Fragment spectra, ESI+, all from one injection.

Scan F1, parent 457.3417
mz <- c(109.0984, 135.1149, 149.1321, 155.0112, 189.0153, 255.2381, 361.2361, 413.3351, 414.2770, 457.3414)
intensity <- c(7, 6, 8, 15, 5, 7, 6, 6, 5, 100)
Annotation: Ion formula probably C24H51NaO4P+. Another ion of the same compound would help confirm this. Elutes at 11.8 min.

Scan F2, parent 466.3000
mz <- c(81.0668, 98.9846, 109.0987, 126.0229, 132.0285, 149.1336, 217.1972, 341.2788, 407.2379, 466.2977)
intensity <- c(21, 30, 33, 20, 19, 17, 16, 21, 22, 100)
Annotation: Ion formula probably C26H44NO4S+. This scan alone may not settle the call. Elutes at 12.1 min.

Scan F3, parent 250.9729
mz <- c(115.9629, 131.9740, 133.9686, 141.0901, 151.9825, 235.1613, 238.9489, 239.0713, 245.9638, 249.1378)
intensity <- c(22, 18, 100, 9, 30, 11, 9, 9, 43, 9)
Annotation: Likely inorganic or metal-containing ion. Elutes at 11.4 min.

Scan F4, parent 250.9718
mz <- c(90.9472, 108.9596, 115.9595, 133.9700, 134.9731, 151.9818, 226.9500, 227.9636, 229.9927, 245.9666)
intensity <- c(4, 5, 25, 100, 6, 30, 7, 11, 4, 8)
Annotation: Likely inorganic or metal-containing ion. Elutes at 11.4 min.

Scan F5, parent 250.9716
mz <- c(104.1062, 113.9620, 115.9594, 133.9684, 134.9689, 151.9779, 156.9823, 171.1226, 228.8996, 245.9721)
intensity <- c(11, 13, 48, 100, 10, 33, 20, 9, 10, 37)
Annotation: Likely inorganic or metal-containing ion. Elutes at 11.4 min.

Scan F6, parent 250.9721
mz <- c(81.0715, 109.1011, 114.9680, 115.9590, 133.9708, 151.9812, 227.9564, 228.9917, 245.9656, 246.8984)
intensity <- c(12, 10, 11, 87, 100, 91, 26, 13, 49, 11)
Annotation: Likely inorganic or metal-containing ion. Elutes at 11.4 min.

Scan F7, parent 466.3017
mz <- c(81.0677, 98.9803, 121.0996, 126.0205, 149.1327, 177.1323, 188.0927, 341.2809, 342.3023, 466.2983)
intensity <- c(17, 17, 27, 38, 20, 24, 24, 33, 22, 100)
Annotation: Unassigned. Elutes at 11.8 min.

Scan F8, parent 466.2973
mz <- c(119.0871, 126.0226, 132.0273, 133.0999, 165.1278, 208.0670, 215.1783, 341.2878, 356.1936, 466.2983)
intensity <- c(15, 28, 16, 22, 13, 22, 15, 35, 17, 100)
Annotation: Ion formula probably C26H44NO4S+. This scan alone may not settle the call. Elutes at 11.9 min.

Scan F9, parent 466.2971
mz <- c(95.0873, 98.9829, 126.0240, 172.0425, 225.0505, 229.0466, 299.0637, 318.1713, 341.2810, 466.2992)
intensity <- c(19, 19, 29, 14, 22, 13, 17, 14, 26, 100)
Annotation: Ion formula probably C26H44NO4S+. This scan alone may not settle the call. Elutes at 12.0 min.

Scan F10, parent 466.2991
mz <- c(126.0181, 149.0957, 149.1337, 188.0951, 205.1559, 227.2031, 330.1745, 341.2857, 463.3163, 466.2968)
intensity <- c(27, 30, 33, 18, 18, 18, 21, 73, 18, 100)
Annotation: Ion formula probably C26H44NO4S+. Elutes at 11.9 min.

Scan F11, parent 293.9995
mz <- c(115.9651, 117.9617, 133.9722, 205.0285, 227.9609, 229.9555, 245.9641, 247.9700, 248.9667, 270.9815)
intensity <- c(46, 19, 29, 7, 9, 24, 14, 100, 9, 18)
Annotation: Likely inorganic or metal-containing ion. Elutes at 12.4 min.

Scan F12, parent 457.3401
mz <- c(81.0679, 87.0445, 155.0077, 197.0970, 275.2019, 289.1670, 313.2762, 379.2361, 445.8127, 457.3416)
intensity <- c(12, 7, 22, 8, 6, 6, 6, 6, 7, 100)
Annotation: Ion formula probably C24H51NaO4P+. Another ion of the same compound would help confirm this. Elutes at 11.7 min.

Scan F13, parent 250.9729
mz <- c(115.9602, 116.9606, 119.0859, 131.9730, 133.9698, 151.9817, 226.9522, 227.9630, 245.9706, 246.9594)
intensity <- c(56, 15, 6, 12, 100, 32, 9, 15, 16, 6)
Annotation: Likely inorganic or metal-containing ion. Elutes at 11.3 min.

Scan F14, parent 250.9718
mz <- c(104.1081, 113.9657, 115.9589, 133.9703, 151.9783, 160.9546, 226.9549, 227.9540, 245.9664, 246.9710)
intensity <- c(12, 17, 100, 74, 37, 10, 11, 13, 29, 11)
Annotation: Likely inorganic or metal-containing ion. Elutes at 11.3 min.

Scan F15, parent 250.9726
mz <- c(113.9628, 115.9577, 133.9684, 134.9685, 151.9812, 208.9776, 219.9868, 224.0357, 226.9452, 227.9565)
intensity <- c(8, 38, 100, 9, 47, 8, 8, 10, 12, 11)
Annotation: Likely inorganic or metal-containing ion. Elutes at 11.3 min.

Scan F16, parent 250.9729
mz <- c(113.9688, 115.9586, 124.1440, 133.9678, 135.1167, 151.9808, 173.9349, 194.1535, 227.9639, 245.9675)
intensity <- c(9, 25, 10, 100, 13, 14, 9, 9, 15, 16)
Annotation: Likely inorganic or metal-containing ion. This scan alone may not settle the call. Elutes at 11.3 min.

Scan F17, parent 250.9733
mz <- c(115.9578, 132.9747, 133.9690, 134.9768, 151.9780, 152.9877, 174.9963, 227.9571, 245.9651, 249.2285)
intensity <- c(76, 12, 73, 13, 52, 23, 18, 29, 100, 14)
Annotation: Likely inorganic or metal-containing ion. Elutes at 11.3 min.

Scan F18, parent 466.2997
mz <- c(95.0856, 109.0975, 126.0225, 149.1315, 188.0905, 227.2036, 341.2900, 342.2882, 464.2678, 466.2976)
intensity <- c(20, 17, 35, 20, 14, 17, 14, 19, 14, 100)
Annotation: Ion formula probably C26H44NO4S+. Elutes at 11.9 min.

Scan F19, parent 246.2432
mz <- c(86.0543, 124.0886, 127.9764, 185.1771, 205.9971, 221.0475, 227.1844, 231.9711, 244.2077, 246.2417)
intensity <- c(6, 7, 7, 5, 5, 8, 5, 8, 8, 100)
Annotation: Ion formula probably C14H32NO2+. Elutes at 11.5 min.

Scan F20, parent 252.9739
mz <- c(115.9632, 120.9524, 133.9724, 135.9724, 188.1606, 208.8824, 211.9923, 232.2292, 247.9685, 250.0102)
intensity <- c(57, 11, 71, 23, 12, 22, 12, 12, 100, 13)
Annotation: Likely inorganic or metal-containing ion. Elutes at 12.4 min.

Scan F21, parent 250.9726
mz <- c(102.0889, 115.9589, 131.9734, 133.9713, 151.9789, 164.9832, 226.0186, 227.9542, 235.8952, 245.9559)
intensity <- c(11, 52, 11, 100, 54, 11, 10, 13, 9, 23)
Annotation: Likely inorganic or metal-containing ion. Elutes at 11.4 min.

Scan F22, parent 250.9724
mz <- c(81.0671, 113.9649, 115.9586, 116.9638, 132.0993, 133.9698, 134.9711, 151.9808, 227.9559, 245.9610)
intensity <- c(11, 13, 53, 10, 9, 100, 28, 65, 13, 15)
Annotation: Likely inorganic or metal-containing ion. This scan alone may not settle the call. Elutes at 11.3 min.

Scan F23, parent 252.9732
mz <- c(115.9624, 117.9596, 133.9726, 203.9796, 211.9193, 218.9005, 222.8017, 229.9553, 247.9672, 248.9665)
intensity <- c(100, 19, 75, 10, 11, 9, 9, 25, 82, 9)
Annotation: Likely inorganic or metal-containing ion. Elutes at 12.4 min.

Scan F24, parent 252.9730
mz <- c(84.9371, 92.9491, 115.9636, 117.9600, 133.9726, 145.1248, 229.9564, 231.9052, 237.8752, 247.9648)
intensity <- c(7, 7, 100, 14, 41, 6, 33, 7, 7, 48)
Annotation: Likely inorganic or metal-containing ion. Elutes at 12.4 min.

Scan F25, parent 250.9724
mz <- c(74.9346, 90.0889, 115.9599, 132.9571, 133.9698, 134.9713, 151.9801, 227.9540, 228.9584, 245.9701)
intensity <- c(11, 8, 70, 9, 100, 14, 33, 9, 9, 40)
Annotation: Likely inorganic or metal-containing ion. Elutes at 11.4 min.

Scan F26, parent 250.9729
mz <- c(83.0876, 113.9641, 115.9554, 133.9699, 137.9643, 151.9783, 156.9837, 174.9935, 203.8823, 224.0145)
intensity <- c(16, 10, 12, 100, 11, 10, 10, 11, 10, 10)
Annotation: Likely inorganic or metal-containing ion. Elutes at 11.4 min.

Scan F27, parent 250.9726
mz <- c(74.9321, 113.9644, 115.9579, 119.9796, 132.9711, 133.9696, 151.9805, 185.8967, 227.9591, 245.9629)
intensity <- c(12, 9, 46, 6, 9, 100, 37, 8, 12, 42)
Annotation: Likely inorganic or metal-containing ion. Elutes at 11.3 min.

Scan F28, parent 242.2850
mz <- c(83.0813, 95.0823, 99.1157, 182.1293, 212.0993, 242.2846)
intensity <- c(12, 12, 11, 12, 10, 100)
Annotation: Ion formula probably C16H36N+. Elutes at 12.3 min.

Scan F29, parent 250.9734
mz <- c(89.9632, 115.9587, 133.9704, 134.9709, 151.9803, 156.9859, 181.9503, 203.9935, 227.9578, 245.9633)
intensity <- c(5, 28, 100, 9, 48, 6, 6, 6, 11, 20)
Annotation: Likely inorganic or metal-containing ion. Elutes at 11.3 min.

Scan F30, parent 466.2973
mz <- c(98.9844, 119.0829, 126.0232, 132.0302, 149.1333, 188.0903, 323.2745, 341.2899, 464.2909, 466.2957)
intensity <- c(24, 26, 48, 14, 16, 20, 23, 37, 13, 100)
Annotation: Ion formula probably C26H44NO4S+. This scan alone may not settle the call. Elutes at 12.1 min.

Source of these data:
Organism or sample type: Homo sapiens
Acquired on: maXis
Study design: Fecal swab extracts from citizen-science participants were profiled by untargeted LC-MS/MS. The design compares people who reported no antibiotic use in the past year with those who used antibiotics recently.
Sample: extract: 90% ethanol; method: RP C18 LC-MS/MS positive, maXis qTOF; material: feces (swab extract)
Study: AMG 500 antibiotics 09222016
Accession: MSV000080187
